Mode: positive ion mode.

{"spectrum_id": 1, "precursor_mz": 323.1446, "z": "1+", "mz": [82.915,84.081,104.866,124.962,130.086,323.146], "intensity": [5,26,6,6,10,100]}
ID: Ion formula probably C12H23N2O8+. Confidence 0.62. Retention time: 2.2 min.
Peak formulas, by exact mass: 323.146: precursor; 130.086: C6H12NO2+; 84.081: C5H10N+
Ranked candidates for C12H22N2O8 [M+H]+: 0.37 NCCCCC(N)C(=O)OC1C(O)C(O)OC(C(=O)O)C1O; 0.04 N2-Galacturonyl-lysine, NCCCCC(NC1OC(C(=O)O)C(O)C(O)C1O)C(=O)O; 0.59 something else

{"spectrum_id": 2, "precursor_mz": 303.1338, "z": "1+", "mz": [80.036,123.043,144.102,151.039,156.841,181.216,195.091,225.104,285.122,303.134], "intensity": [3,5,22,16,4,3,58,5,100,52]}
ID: Tentatively Aspergillspin B, OCC(O)C(O)CC(O)c1nccc2c1[nH]c1ccccc12 (C16H18N2O4, [M+H]+). Confidence 0.52. Retention time: 2.2 min.
Peak formulas, by exact mass: 303.134: precursor; 285.122: C16H17N2O3+; 195.091: C13H11N2+; 151.039: C8H7O3+; 144.102: C7H14NO2+; 123.043: C7H7O2+
Ranked candidates for C16H18N2O4 [M+H]+: 0.52 Aspergillspin B, OCC(O)C(O)CC(O)c1nccc2c1[nH]c1ccccc12; 0.48 something else

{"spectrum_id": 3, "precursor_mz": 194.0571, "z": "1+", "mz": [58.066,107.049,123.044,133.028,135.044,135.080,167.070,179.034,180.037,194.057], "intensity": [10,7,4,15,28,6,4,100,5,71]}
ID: Probably not a sample metabolite as such: calcium adduct ion, CaC4H14N2O4+. Confidence 0.63. Retention time: 2.2 min.

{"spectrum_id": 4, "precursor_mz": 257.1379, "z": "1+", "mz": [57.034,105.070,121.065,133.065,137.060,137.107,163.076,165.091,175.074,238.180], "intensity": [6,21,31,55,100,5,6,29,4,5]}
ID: Tentatively 2-[4-(3-Hydroxypropyl)-2-methoxyphenoxy]-1,3-propanediol, COc1cc(CCCO)ccc1OC(CO)CO (C13H20O5, [M+H]+). Confidence 0.63. Retention time: 2.2 min.
Peak formulas, by exact mass: 165.091: C10H13O2+; 163.076: C10H11O2+; 137.060: C8H9O2+; 133.065: C9H9O+; 121.065: C8H9O+; 105.070: C8H9+; 57.034: C3H5O+
Ranked candidates for C13H20O5 [M+H]+: 0.63 2-[4-(3-Hydroxypropyl)-2-methoxyphenoxy]-1,3-propanediol, COc1cc(CCCO)ccc1OC(CO)CO; 0.37 something else

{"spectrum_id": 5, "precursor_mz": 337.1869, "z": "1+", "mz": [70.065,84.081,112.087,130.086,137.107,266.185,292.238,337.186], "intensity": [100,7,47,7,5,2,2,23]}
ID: Likely formula C16H24N4O4 ([M+H]+, ion C16H25N4O4+). A better scan would help confirm this. Confidence 0.80. Retention time: 2.3 min.
Peak formulas, by exact mass: 337.186: precursor; 137.107: C8H13N2+; 130.086: C6H12NO2+; 112.087: C5H10N3+; 84.081: C5H10N+; 70.065: C4H8N+

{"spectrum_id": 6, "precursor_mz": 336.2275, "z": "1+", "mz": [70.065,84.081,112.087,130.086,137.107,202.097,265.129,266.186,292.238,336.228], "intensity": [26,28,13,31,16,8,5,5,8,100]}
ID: Ion formula probably C18H30N3O3+. A better scan would help confirm this. Confidence 0.72. Retention time: 2.3 min.
Peak formulas, by exact mass: 336.228: precursor; 292.238: C17H30N3O+; 266.186: C14H24N3O2+; 137.107: C8H13N2+; 130.086: C6H12NO2+; 112.087: C5H10N3+; 84.081: C5H10N+; 70.065: C4H8N+

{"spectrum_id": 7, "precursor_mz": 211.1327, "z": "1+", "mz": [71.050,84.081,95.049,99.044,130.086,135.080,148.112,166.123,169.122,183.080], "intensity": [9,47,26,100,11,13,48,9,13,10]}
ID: Neutral losses: C2H2O to 169.122. Low-mass fragments fit 169.122 C10H17O2+, 148.112 C10H14N+, 135.080 C9H11O+, 99.044 C5H7O2+, 95.049 C6H7O+, 71.050 C4H7O+. Retention time: 2.3 min.

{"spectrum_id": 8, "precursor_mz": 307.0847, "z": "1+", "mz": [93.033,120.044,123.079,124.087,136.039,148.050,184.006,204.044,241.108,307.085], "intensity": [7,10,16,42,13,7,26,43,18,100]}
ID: Likely Cc1cc(C)nc(NS(=O)(=O)c2ccc(NC=O)cc2)n1 (C13H14N4O3S, [M+H]+). Confidence 0.73. Retention time: 2.3 min.
Peak formulas, by exact mass: 307.085: precursor; 241.108: C13H13N4O+; 204.044: C6H10N3O3S+; 184.006: C7H6NO3S+ (piece *S(=O)(=O)c1ccc(NC=O)cc1); 148.050: C7H6N3O+; 136.039: C7H6NO2+; 124.087: C6H10N3+ (piece *Nc1nc(C)cc(C)n1); 123.079: C6H9N3+•; 120.044: C7H6NO+ (piece *c1ccc(NC=O)cc1); 93.033: C6H5O+
Ranked candidates for C13H14N4O3S [M+H]+: 0.73 Cc1cc(C)nc(NS(=O)(=O)c2ccc(NC=O)cc2)n1; 0.27 something else

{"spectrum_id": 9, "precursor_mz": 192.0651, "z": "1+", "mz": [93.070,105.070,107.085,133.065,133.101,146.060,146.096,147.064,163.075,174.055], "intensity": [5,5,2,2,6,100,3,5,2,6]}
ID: Likely (2-oxo-2,3-dihydro-1H-indol-3-yl)acetic acid, O=C(O)CC1C(O)=Nc2ccccc21 (C10H9NO3, [M+H]+). Confidence 0.75. Retention time: 2.4 min.
Peak formulas, by exact mass: 174.055: C10H8NO2+; 146.060: C9H8NO+; 105.070: C8H9+; 93.070: C7H9+
Ranked candidates for C10H9NO3 [M+H]+: 0.75 (2-oxo-2,3-dihydro-1H-indol-3-yl)acetic acid, O=C(O)CC1C(O)=Nc2ccccc21; 0.03 4-hydroxy-1,2-dihydroquinoline-2-carboxylic acid, O=C(O)C1C=C(O)c2ccccc2N1; 0.22 something else

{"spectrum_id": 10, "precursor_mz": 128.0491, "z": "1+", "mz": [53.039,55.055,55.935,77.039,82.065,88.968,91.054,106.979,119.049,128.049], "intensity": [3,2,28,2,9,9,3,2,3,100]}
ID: Ion formula probably C9H6N+. This ion alone may not settle the call. Retention time: 2.4 min.

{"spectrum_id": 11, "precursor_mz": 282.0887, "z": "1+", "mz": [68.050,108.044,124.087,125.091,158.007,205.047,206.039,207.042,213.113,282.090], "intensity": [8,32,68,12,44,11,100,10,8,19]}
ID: Low-mass fragments fit 124.087 C6H10N3+, 108.044 C6H6NO+, 68.050 C4H6N+. Retention time: 2.4 min.

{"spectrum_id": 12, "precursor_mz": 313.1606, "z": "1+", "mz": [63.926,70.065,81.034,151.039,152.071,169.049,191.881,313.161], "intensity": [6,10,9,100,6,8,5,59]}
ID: Likely formula C14H26O6 ([M+Na]+, ion C14H26NaO6+). Confidence 0.80. Retention time: 2.5 min.
Peak formulas, by exact mass: 313.161: precursor; 169.049: C8H9O4+; 151.039: C8H7O3+; 81.034: C5H5O+

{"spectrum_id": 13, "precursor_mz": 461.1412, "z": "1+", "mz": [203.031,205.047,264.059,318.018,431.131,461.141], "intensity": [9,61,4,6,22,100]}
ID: Likely formula C21H26O10 ([M+Na]+, ion C21H26NaO10+). Confidence 0.77. Retention time: 2.5 min.
Peak formulas, by exact mass: 461.141: precursor; 431.131: C20H24NaO9+; 205.047: C9H10NaO4+; 203.031: C9H8NaO4+

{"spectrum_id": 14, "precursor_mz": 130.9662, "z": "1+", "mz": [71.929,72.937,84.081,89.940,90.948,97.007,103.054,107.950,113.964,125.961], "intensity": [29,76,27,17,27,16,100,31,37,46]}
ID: Reads as inorganic or metal-containing ion. Confidence 0.80. Retention time: 2.5 min.

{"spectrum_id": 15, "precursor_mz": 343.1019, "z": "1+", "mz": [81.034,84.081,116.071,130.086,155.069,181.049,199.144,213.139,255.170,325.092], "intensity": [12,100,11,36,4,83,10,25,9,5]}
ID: Neutral losses: C6H10O5 to 181.049. Low-mass fragments fit 130.086 C6H12NO2+, 116.071 C5H10NO2+, 84.081 C5H10N+, 81.034 C5H5O+. Commonly read as 84.081 (lysine or pipecolate immonium), though other structures fit. Retention time: 2.5 min.

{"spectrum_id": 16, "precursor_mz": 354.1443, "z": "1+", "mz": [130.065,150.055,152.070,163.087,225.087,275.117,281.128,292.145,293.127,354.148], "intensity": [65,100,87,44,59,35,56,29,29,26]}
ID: Likely formula C19H19N3O4 ([M+H]+, ion C19H20N3O4+). Confidence 0.86. Retention time: 2.5 min.
Peak formulas, by exact mass: 354.148: precursor; 293.127: C18H17N2O2+; 292.145: C18H18N3O+; 281.128: C17H17N2O2+; 275.117: C18H15N2O+; 225.087: C10H13N2O4+; 163.087: C9H11N2O+; 152.070: C8H10NO2+; 150.055: C8H8NO2+; 130.065: C9H8N+
Ranked candidates for C19H19N3O4 [M+H]+: 0.46 Cc1ncc(CO)c(C2NC(C(=O)O)Cc3c2[nH]c2ccccc32)c1O; 0.09 Cc1ncc(CO)c(C=NC(Cc2c[nH]c3ccccc23)C(=O)O)c1O; 0.03 O=C(O)C1=CC(=CC=NC(Cc2c[nH]c3ccccc23)C(=O)O)CCN1; 0.42 something else

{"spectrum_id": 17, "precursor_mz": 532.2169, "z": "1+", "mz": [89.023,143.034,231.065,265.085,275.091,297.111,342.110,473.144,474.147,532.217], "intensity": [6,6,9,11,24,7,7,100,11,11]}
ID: Neutral losses: C3H9N to 473.144. Tentative formulas, best first: C27H34NO10+ (score 0.78, explains 94%). Top candidate: [M+NH4]+ of C27H30O10. Under C27H34NO10+: assigned ions: 473.144 C24H25O10+, 297.111 C18H17O4+, 275.091 C15H15O5+, 265.085 C17H13O3+, 231.065 C13H11O4+, 143.034 C6H7O4+, 89.023 C3H5O3+. Retention time: 2.6 min.

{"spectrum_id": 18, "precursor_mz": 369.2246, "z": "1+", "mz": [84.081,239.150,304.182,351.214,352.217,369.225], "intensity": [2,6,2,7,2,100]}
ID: Neutral losses: H2O to 351.214. Low-mass fragments fit 84.081 C5H10N+. Commonly read as 84.081 (lysine or pipecolate immonium), though other structures fit. Retention time: 2.6 min.

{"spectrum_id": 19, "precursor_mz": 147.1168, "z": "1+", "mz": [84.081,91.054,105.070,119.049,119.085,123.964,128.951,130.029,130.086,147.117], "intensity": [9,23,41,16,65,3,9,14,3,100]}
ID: Neutral losses: C2H4 to 119.085, C3H6 to 105.070, C4H8 to 91.054. Low-mass fragments fit 119.085 C9H11+, 105.070 C8H9+, 91.054 C7H7+. Commonly read as 91.054 (benzyl or tropylium), though other structures fit. Retention time: 2.6 min.

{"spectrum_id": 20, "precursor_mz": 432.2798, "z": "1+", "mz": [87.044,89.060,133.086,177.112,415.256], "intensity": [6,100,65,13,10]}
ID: Likely Nonaethylene glycol, OCCOCCOCCOCCOCCOCCOCCOCCOCCO (C18H38O10, [M+NH4]+). Likely class: Organooxygen compounds. Confidence 0.88. Retention time: 2.6 min.
Peak formulas, by exact mass: 177.112: C8H17O4+ (piece *CCOCCOCCOCCO); 133.086: C6H13O3+ (piece *CCOCCOCCO); 89.060: C4H9O2+ (piece *CCOCCO); 87.044: C4H7O2+
Ranked candidates for C18H38O10 [M+NH4]+: 0.88 Nonaethylene glycol, OCCOCCOCCOCCOCCOCCOCCOCCOCCO; 0.12 something else

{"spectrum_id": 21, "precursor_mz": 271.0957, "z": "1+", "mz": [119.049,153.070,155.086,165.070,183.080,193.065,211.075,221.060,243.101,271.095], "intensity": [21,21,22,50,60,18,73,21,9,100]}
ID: Tentatively COc1cc(C=Cc2ccc(O)c(C=O)c2)ccc1O or a related isomer (C16H14O4, [M+H]+). Confidence 0.50. Retention time: 2.6 min.
Peak formulas, by exact mass: 271.095: precursor; 243.101: C15H15O3+; 221.060: C15H9O2+; 211.075: C14H11O2+; 193.065: C14H9O+; 183.080: C13H11O+; 165.070: C13H9+; 155.086: C12H11+; 153.070: C12H9+; 119.049: C8H7O+
Ranked candidates for C16H14O4 [M+H]+: 0.12 COc1cc(C=Cc2ccc(O)c(C=O)c2)ccc1O; 0.05 COc1cc(C=Cc2ccc(O)cc2)cc(C=O)c1O (in silico); 0.83 something else

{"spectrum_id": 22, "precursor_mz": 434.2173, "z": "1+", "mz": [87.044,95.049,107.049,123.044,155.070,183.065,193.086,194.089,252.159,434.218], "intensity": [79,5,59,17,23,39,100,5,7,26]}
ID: Tentative formulas, best first: C23H32NO7+ (score 0.84, explains 92%). Under C23H32NO7+: peaks explained: 252.159 C14H22NO3+, 193.086 C11H13O3+, 183.065 C9H11O4+, 155.070 C8H11O3+, 123.044 C7H7O2+, 107.049 C7H7O+, 95.049 C6H7O+, 87.044 C4H7O2+. Retention time: 2.7 min.

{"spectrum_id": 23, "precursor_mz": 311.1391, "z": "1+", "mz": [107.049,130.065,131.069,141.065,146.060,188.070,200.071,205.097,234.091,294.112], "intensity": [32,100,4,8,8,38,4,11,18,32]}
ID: Tentatively O=C(O)C(Cc1c[nH]c2ccccc12)NCc1ccc(O)cc1 or a related isomer (C18H18N2O3, [M+H]+). Confidence 0.52. Retention time: 2.7 min.
Peak formulas, by exact mass: 294.112: C18H16NO3+; 234.091: C16H12NO+; 205.097: C11H13N2O2+; 188.070: C11H10NO2+; 146.060: C9H8NO+; 141.065: C6H9N2O2+; 130.065: C9H8N+; 107.049: C7H7O+
Ranked candidates for C18H18N2O3 [M+H]+: 0.31 O=C(O)C(Cc1c[nH]c2ccccc12)NCc1ccc(O)cc1; 0.69 something else

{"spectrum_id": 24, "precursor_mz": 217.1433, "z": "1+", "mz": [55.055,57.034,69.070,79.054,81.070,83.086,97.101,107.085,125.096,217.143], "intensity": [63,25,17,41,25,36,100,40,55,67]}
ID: A weak lead: MG 8:0;O, C11H22O5, [M+H-H2O]+. Confidence 0.57. Retention time: 2.7 min.
Peak formulas, by exact mass: 217.143: precursor; 125.096: C8H13O+; 107.085: C8H11+; 97.101: C7H13+; 83.086: C6H11+; 81.070: C6H9+; 79.054: C6H7+; 69.070: C5H9+; 57.034: C3H5O+; 55.055: C4H7+

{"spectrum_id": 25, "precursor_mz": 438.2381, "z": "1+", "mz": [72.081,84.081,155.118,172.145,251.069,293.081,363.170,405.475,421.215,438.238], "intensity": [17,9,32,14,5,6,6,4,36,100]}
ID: The ion is C25H32N3O4+. Confidence 1.00. Retention time: 2.7 min.
Peak formulas, by exact mass: 438.238: precursor; 363.170: C22H23N2O3+; 293.081: C18H13O4+; 251.069: C14H9N3O2+•; 172.145: C8H18N3O+; 155.118: C8H15N2O+; 84.081: C5H10N+; 72.081: C4H10N+

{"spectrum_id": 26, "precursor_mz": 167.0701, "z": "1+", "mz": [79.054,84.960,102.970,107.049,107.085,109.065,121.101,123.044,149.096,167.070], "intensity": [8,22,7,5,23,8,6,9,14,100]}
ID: Neutral losses: C2H4O2 to 107.049. Low-mass fragments fit 123.044 C7H7O2+, 109.065 C7H9O+, 107.085 C8H11+, 107.049 C7H7O+, 79.054 C6H7+. Retention time: 2.7 min.

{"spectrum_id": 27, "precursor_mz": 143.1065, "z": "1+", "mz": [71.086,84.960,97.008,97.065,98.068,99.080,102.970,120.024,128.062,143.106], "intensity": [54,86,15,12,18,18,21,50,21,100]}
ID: The ion is C8H15O2+. A better scan would help confirm this. Some main peaks are unassigned, so the spectrum may be mixed. Retention time: 2.8 min.

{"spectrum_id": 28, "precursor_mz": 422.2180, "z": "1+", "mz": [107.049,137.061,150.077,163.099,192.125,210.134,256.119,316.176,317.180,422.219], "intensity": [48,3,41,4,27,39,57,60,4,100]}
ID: Ion formula probably C23H28N5O3+. Confidence 0.51. Retention time: 2.8 min.
Peak formulas, by exact mass: 422.219: precursor; 316.176: C16H22N5O2+; 256.119: C13H14N5O+; 210.134: C9H16N5O+; 192.125: C9H14N5+; 163.099: C8H11N4+; 150.077: C6H8N5+; 107.049: C7H7O+

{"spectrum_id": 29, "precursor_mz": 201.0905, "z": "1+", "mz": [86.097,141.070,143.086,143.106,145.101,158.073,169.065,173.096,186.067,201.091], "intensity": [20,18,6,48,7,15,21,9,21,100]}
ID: Neutral losses: CO to 173.096, CH4O to 169.065, C2H4O2 to 141.070. Low-mass fragments fit 145.101 C11H13+, 143.086 C11H11+, 141.070 C11H9+, 86.097 C5H12N+. Commonly read as 86.097 (leucine or isoleucine immonium), though other structures fit. Retention time: 2.8 min.

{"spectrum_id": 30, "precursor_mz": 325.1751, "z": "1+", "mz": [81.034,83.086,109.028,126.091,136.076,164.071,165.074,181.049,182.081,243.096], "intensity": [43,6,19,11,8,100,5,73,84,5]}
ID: Ion formula probably C16H25N2O5+. Confidence 0.61. Retention time: 2.8 min.
Peak formulas, by exact mass: 182.081: C9H12NO3+; 181.049: C9H9O4+; 164.071: C9H10NO2+; 136.076: C8H10NO+; 126.091: C7H12NO+; 109.028: C6H5O2+; 83.086: C6H11+; 81.034: C5H5O+

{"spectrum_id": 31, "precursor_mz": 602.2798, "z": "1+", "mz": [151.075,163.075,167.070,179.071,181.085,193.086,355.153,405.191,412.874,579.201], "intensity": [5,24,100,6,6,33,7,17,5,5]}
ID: Tentatively COc1cc(CC(CO)C(COC2OC(CO)C(O)C(O)C2O)Cc2cc(OC)c(O)c(OC)c2)cc(OC)c1O or a related isomer (C28H40O13, [M+NH4]+). Confidence 0.51. Retention time: 2.9 min.
Peak formulas, by exact mass: 405.191: C22H29O7+; 193.086: C11H13O3+; 181.085: C10H13O3+; 179.071: C10H11O3+; 167.070: C9H11O3+; 163.075: C10H11O2+; 151.075: C9H11O2+
Ranked candidates for C28H40O13 [M+NH4]+: 0.23 COc1cc(CC(CO)C(COC2OC(CO)C(O)C(O)C2O)Cc2cc(OC)c(O)c(OC)c2)cc(OC)c1O; 0.04 COCC(Cc1cc(OC)c(O)c(OC)c1)C(COC1OC(CO)C(O)C(O)C1O)Cc1cc(O)c(O)c(OC)c1; 0.03 COc1cc(CC(CO)C(CO)Cc2cc(OC)c(OC3OC(CO)C(O)C(O)C3O)c(OC)c2)cc(OC)c1O; 0.70 something else

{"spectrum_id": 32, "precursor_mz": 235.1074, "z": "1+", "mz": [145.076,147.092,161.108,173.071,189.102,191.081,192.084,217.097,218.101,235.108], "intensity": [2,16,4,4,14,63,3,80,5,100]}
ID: Tentatively 4-(2-hydroxyethyl)-6,7-dimethyl-1H-quinoxaline-2,3-dione, Cc1cc2[nH]c(=O)c(=O)n(CCO)c2cc1C (C12H14N2O3, [M+H]+). Confidence 0.56. Retention time: 2.9 min.
Peak formulas, by exact mass: 235.108: precursor; 217.097: C12H13N2O2+; 191.081: C10H11N2O2+; 189.102: C11H13N2O+; 173.071: C10H9N2O+; 161.108: C10H13N2+; 147.092: C9H11N2+
Ranked candidates for C12H14N2O3 [M+H]+: 0.56 4-(2-hydroxyethyl)-6,7-dimethyl-1H-quinoxaline-2,3-dione, Cc1cc2[nH]c(=O)c(=O)n(CCO)c2cc1C; 0.44 something else

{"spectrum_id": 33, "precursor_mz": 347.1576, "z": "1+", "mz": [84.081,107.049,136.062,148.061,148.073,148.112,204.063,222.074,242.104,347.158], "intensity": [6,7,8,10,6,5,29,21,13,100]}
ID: Likely formula C16H24N2O5 ([M+Na]+, ion C16H24N2NaO5+). A better scan would help confirm this. Confidence 0.86. Retention time: 2.9 min.
Peak formulas, by exact mass: 347.158: precursor; 222.074: C9H13NNaO4+; 204.063: C9H11NNaO3+; 148.112: C10H14N+; 148.073: C7H11NNaO+; 107.049: C7H7O+; 84.081: C5H10N+

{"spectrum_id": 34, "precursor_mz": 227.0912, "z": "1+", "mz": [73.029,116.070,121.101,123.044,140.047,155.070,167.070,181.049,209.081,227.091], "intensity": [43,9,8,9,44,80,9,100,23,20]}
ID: Tentatively COc1cc(C(=O)CCO)cc(OC)c1O (C11H14O5, [M+H]+). Likely class: Organooxygen compounds. Confidence 0.59. Retention time: 2.9 min.
Peak formulas, by exact mass: 227.091: precursor; 209.081: C11H13O4+; 181.049: C9H9O4+; 167.070: C9H11O3+; 155.070: C8H11O3+; 140.047: C7H8O3+•; 123.044: C7H7O2+; 121.101: C9H13+; 73.029: C3H5O2+
Ranked candidates for C11H14O5 [M+H]+: 0.59 COc1cc(C(=O)CCO)cc(OC)c1O; 0.41 something else

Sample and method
Organism or sample type: Homo sapiens
Instrument: Q Exactive
Study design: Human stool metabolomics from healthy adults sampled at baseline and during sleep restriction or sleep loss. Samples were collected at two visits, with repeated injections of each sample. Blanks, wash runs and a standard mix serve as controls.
Time: visit 1
Extract: ethanol-water (9:1)
Method: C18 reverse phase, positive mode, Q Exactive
Material: stool
Treatment: sleep restriction/sleep loss
Study: ONR Primary - Stool
